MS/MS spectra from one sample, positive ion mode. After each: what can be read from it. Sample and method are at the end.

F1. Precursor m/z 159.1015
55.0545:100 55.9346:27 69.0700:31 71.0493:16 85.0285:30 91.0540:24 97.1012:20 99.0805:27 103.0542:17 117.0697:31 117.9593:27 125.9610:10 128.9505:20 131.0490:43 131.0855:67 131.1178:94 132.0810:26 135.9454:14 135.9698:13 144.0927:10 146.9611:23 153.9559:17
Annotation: Tentative composition C8H15O3+. Retention time: 9.8 min.

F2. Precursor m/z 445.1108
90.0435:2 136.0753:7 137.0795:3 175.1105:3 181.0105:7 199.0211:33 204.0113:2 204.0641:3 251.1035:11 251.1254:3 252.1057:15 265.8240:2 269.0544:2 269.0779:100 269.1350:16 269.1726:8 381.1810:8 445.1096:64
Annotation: Fragments with one fitting formula: 136.0753 C8H10NO+. No formula scored well. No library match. Retention time: 9.7 min.

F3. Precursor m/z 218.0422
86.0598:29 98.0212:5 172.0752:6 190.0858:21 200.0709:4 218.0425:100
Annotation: Tentative composition C9H9NNaO4+. Retention time: 9.7 min.

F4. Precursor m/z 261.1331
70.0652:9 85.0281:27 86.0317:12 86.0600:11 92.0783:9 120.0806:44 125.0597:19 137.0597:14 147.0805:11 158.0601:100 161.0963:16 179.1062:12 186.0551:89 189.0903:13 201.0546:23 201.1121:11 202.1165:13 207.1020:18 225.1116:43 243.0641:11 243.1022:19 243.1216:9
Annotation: Mass differences fit 2 H2O to 225.1116, 3 H2O to 207.1020, C2H4O2 to 201.1121. Fragments with one fitting formula: 125.0597 C7H9O2+, 120.0806 C8H10N+, 86.0600 C4H8NO+, 85.0281 C4H5O2+, 70.0652 C4H8N+. Commonly read as 120.0806 (phenylalanine immonium), though other structures fit. No formula scored well. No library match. Retention time: 9.6 min.

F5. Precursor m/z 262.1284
95.0855:13[C7H11+] 100.1120:4[C6H14N+] 116.0344:3 120.0113:3 123.0804:4 123.1168:6[C9H15+] 141.0908:6[C8H13O2+] 142.0866:5[C7H12NO2+] 149.0963:6[C10H13O+] 157.1009:5 163.0060:6 167.1068:9[C10H15O2+] 182.1176:3 184.0965:8[C9H14NO3+] 198.0951:4 199.0780:5 202.1073:100[C9H16NO4+] 216.1049:18 217.0887:6 244.0985:18 245.0831:7 245.1202:17
Annotation: Tentative composition C11H20NO6+. Retention time: 9.5 min.

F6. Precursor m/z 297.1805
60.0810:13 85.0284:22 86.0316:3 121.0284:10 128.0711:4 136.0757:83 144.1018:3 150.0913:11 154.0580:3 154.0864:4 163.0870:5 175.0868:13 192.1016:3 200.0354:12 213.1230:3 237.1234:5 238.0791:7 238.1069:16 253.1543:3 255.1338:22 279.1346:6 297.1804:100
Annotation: Mass differences fit C3H6 to 255.1338, C3H9N to 238.1069. Fragments with one fitting formula: 150.0913 C9H12NO+, 136.0757 C8H10NO+, 85.0284 C4H5O2+, 60.0810 C3H10N+. Commonly read as 136.0757 (tyrosine immonium), 85.0284 (the acylcarnitine marker), though other structures fit. Candidate ion formulas, none certain: C15H25N2O4+ (score 0.32, explains 74%). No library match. Retention time: 9.5 min.

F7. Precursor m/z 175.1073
67.0542:1 69.0700:2 86.0964:100[C5H12N+] 91.0544:2 105.0336:4 105.0701:5 117.0700:5 119.0855:6 129.0700:2 129.1022:9[C6H13N2O+] 130.0318:1 131.0854:3 132.1020:33[C6H14NO2+] 133.0650:2 133.1013:6 147.0806:4 147.1168:3 148.1118:2 157.1012:3 175.1106:28
Annotation: Ion C7H15N2O3+, likely [M+H]+ of C7H14N2O3; structure open. This scan alone may not settle the call. Retention time: 9.3 min.
Chance of each structure for C7H14N2O3 [M+H]+: 2-(carbamoylamino)-3-methylpentanoic acid, CCC(C)C(NC(N)=O)C(=O)O, p=0.36; CC(C)CC(NC(N)=O)C(=O)O, p=0.03; not listed, p=0.61

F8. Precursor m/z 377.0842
84.0807:3 92.0791:3 102.0908:2 127.1242:1 133.0651:2 199.0208:4[C6H8NaO6+] 201.0522:100[C10H10NaO3+] 201.0906:6[C13H13O2+] 271.2331:2 295.1728:6 295.9366:2 297.1756:2 310.9786:2 319.1706:2 333.6678:2 359.1855:2 377.0848:11[C16H18NaO9+ (precursor)]
Annotation: Tentative composition C16H18NaO9+. Retention time: 9.8 min.

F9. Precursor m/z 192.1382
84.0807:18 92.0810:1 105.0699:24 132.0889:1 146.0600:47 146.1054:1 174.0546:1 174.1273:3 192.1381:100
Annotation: The ion is C12H18NO+. Retention time: 9.7 min.

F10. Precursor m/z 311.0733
81.0329:3 92.0788:6 103.0387:3 103.0638:3 115.8530:3 116.0698:4 135.0417:82[C6H8NaO2+] 159.1177:3 168.1015:7 181.0108:24[C6H6NaO5+] 196.0960:7 199.0212:100[C6H8NaO6+] 231.0626:21[C11H12NaO4+] 282.0339:3 293.1343:12 293.1844:3 311.0767:15[C12H16NaO8+ (precursor)]
Annotation: Ion C12H16NaO8+, likely [M+Na]+ of C12H16O8; structure open. Retention time: 9.6 min.

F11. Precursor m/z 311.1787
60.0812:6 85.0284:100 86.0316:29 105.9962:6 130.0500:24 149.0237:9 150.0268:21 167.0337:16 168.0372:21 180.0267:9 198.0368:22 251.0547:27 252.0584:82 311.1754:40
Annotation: Fragments with one fitting formula: 85.0284 C4H5O2+, 60.0812 C3H10N+. Commonly read as 85.0284 (the acylcarnitine marker), though other structures fit. No formula scored well. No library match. Retention time: 9.3 min.

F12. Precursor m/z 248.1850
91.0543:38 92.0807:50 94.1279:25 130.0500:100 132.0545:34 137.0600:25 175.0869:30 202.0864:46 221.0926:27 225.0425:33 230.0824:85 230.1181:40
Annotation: Tentative composition C12H26NO4+. Another ion of the same compound would help confirm this. Retention time: 9.8 min.

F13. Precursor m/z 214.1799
69.0700:14[C5H9+] 70.0651:2 81.0698:2[C6H9+] 83.0855:2 86.0964:8[C5H12N+] 92.0797:1 95.0855:4[C7H11+] 97.0649:2 97.1009:1 100.0393:37[C4H6NO2+] 115.0753:3[C6H11O2+] 121.1011:1 126.0547:1 141.0004:4 158.0268:3 161.1321:4[C12H17+] 168.0650:2 168.1019:25 179.1430:2 186.1111:1 196.1697:52[C12H22NO+] 214.1800:100[C12H24NO2+ (precursor)]
Annotation: Ion C12H24NO2+, likely [M+H]+ of C12H23NO2; structure open. Retention time: 9.7 min.
Chance of each structure for C12H23NO2 [M+H]+: 12-aminododec-4-enoic acid, NCCCCCCCC=CCCC(=O)O, p=0.16; not listed, p=0.84

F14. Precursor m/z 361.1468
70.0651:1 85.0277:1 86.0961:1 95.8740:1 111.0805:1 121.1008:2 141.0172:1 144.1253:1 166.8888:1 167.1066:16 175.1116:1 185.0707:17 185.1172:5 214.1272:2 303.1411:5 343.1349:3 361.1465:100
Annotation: Fragments with one fitting formula: 121.1008 C9H13+, 111.0805 C7H11O+, 86.0961 C5H12N+, 70.0651 C4H8N+. No formula scored well. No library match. Retention time: 9.5 min.

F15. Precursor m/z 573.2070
117.0700:2 144.0807:2 146.0963:9[C10H12N+] 164.0703:4 190.0858:11[C11H12NO2+] 305.1646:3 323.1737:4 333.1595:10[C21H21N2O2+] 335.1746:3 348.1074:13[C17H18NO7+] 351.1700:24[C21H23N2O3+] 366.1179:29[C17H20NO8+] 379.1652:6[C22H23N2O4+] 393.1795:4 397.1751:17[C22H25N2O5+] 447.1899:9[C26H27N2O5+] 465.2009:4[C26H29N2O6+] 493.1959:2 509.1915:77[C27H29N2O8+] 527.2020:100[C27H31N2O9+] 555.1969:40[C28H31N2O10+] 573.2078:55[C28H33N2O11+ (precursor)]
Annotation: [M+H]+ of C28H32N2O11; a weak lead is O=C(CN1C(=O)C(NC(CCc2ccccc2)C(=O)O)CCc2ccccc21)OC1OC(C(=O)O)C(O)C(O)C1O or something close to it. Retention time: 9.8 min.
Chance of each structure for C28H32N2O11 [M+H]+: O=C(CN1C(=O)C(NC(CCc2ccccc2)C(=O)O)CCc2ccccc21)OC1OC(C(=O)O)C(O)C(O)C1O, p=0.35; O=C(O)CN1C(=O)C(NC(CCc2ccccc2)C(=O)OC2OC(C(=O)O)C(O)C(O)C2O)CCc2ccccc21 (in silico), p=0.03; not listed, p=0.62

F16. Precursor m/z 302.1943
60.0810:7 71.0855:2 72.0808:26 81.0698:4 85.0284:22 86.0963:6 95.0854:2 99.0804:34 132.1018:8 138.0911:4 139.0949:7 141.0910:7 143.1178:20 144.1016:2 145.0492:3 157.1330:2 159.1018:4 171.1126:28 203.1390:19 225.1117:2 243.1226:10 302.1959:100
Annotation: Fragments with one fitting formula: 143.1178 C7H15N2O+, 141.0910 C8H13O2+, 138.0911 C8H12NO+, 132.1018 C6H14NO2+, 99.0804 C6H11O+, 95.0854 C7H11+, 86.0963 C5H12N+, 85.0284 C4H5O2+, 81.0698 C6H9+, 72.0808 C4H10N+, 71.0855 C5H11+, 60.0810 C3H10N+. Commonly read as 86.0963 (leucine or isoleucine immonium), 85.0284 (the acylcarnitine marker), though other structures fit. No formula scored well. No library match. Retention time: 9.8 min.

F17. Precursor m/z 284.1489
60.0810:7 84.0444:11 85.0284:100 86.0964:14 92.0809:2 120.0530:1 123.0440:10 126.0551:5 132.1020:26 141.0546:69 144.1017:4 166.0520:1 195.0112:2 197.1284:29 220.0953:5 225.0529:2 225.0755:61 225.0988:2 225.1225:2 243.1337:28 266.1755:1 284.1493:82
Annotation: Mass differences fit C3H9N to 225.0755. Candidate ion formulas, none certain: C14H22NO5+ (score 0.71, explains 70%). Under C14H22NO5+: peaks explained: 225.0755 C11H13O5+, 141.0546 C7H9O3+, 132.1020 C6H14NO2+, 126.0551 C6H8NO2+, 123.0440 C7H7O2+, 86.0964 C5H12N+, 85.0284 C4H5O2+, 84.0444 C4H6NO+, 60.0810 C3H10N+. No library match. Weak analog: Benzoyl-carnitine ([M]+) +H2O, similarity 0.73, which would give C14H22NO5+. Retention time: 9.5 min.

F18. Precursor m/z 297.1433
56.0498:4 84.0807:7[C5H10N+] 104.0528:13 121.0283:3 130.0861:3 138.0527:6 164.1070:24[C10H14NO+] 166.0863:3 172.0403:2 175.0728:2 181.1336:5[C10H17N2O+] 191.1176:7[C11H15N2O+] 192.1017:9[C11H14NO2+] 200.0351:100 227.1385:14[C11H19N2O3+] 234.0864:3 251.1394:5[C13H19N2O3+] 255.1116:2 255.1347:3 269.0916:3 269.1493:89[C13H21N2O4+]
Annotation: Tentative composition C14H21N2O5+. This scan alone may not settle the call. Retention time: 9.4 min.

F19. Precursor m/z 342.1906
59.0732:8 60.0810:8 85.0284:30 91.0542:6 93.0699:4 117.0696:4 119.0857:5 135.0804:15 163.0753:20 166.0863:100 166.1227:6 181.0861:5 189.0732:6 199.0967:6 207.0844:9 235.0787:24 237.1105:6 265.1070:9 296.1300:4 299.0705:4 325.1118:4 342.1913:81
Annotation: Candidate ion formulas, none certain: C17H28NO6+ (score 0.50, explains 71%). Under C17H28NO6+: fragment formulas: 265.1070 C14H17O5+, 199.0967 C10H15O4+, 181.0861 C10H13O3+, 166.1227 C10H16NO+, 166.0863 C9H12NO2+, 163.0753 C10H11O2+, 135.0804 C9H11O+, 119.0857 C9H11+, 93.0699 C7H9+, 91.0542 C7H7+, 85.0284 C4H5O2+. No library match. Retention time: 9.5 min.

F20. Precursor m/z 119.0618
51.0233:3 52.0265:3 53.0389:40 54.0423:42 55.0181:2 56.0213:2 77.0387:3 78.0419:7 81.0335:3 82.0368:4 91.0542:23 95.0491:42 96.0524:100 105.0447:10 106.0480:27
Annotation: Fragments with one fitting formula: 105.0447 C6H5N2+, 91.0542 C7H7+. Commonly read as 91.0542 (benzyl or tropylium), though other structures fit. No formula scored well. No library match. Retention time: 9.4 min.

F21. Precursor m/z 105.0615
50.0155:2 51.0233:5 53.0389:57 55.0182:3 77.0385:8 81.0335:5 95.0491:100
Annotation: No formula scored well. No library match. Retention time: 9.4 min.

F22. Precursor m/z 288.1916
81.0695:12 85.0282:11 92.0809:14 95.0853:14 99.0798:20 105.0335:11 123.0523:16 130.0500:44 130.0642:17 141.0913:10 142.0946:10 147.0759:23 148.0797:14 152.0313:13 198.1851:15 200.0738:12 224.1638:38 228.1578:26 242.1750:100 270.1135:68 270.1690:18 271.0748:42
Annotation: Fragments with one fitting formula: 147.0759 C5H11N2O3+, 141.0913 C8H13O2+, 130.0500 C5H8NO3+, 95.0853 C7H11+, 85.0282 C4H5O2+, 81.0695 C6H9+. No formula scored well. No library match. Retention time: 9.4 min.

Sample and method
Species: Homo sapiens
Preparation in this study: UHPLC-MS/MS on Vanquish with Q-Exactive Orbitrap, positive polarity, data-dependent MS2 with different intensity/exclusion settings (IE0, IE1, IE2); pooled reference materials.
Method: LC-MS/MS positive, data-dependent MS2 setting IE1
Treatment: smokers
Material: urine
Project: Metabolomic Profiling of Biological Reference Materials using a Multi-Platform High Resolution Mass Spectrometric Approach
